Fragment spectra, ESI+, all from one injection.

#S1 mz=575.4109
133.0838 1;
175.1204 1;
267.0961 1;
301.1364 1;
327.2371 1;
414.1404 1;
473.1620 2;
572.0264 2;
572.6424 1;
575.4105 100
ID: Best ion formula, uncertain: C29H60NaO9+. This ion alone may not settle the call. It comes off at 458 s.

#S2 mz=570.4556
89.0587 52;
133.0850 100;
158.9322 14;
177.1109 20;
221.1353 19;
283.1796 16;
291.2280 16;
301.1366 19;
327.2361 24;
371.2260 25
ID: Ion C29H64NO9+, likely [M+NH4]+ of C29H60O9; structure open. Class: Organooxygen compounds. This scan alone may not settle the call. (p = 0.82). It comes off at 458 s.
Peak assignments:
  m/z 89.0587 C4H9O2+
  m/z 133.0850 C6H13O3+
  m/z 177.1109 C8H17O4+
  m/z 221.1353 C17H17+
  m/z 371.2260 C16H35O9+
Structure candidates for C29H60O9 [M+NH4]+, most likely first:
  CCCCCCCCCCCC(C)OCCOCCOCCOCCOCCOCCOCCOCCO, p=0.22
  CCCCCCCCCCCCCOCCOCCOCCOCCOCCOCCOCCOCCO, p=0.15
  something else, p=0.63

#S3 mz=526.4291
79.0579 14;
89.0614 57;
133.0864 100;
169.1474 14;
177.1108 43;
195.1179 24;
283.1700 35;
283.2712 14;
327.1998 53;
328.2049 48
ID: The ion is C27H60NO8+. This scan alone may not settle the call. It comes off at 460 s.

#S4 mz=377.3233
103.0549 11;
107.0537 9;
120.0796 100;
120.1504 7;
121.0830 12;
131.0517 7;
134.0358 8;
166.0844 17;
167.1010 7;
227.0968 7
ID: Candidate ion formulas, none certain: C21H45O5+, score 0.09. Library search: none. It comes off at 465 s.

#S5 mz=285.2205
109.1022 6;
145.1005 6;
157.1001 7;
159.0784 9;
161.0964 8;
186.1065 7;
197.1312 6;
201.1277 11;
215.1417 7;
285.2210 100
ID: Best ion formula, uncertain: C20H29O+. (p = 0.68). It comes off at 469 s.
Peak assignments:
  m/z 109.1022 C8H13+
  m/z 145.1005 C11H13+
  m/z 157.1001 C12H13+
  m/z 161.0964 C11H13O+
  m/z 197.1312 C15H17+ (C5H12O lost)
  m/z 201.1277 C14H17O+ (C6H12 lost)
  m/z 215.1417 C15H19O+ (C5H10 lost)
  m/z 285.2210 precursor

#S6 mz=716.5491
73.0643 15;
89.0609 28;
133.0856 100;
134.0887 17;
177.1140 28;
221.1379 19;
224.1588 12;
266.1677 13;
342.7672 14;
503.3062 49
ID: Best ion formula, uncertain: C36H78NO12+. The call may need more than this one scan. (p = 0.54). It comes off at 475 s.
Peak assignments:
  m/z 73.0643 C4H9O+
  m/z 89.0609 C4H9O2+
  m/z 133.0856 C6H13O3+
  m/z 177.1140 C8H17O4+
  m/z 221.1379 C10H21O5+
  m/z 503.3062 C22H47O12+
Structure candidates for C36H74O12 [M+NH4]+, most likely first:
  CCCCCCCCCCCCCCOCCOCCOCCOCCOCCOCCOCCOCCOCCOCCOCCO, p=0.21
  something else, p=0.79

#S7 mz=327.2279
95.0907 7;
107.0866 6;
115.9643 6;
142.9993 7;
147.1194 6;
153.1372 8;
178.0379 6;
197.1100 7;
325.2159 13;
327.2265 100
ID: The ion is C20H32NaO2+. This ion alone may not settle the call. It comes off at 475 s.

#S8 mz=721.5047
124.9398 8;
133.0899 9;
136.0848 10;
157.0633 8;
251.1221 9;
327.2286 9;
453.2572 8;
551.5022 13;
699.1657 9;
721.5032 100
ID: Best ion formula, uncertain: C38H74O10P+. This scan alone may not settle the call. It comes off at 476 s.

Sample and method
Source given for the study: environmental samples
Acquired on: maXis
Study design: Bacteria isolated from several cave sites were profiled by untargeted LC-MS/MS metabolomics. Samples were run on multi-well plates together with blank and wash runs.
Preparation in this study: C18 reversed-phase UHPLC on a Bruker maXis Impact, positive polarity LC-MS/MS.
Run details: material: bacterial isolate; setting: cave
Study: Cave Bacteria Metabolic Profiling
Keywords: Cave Bacteria
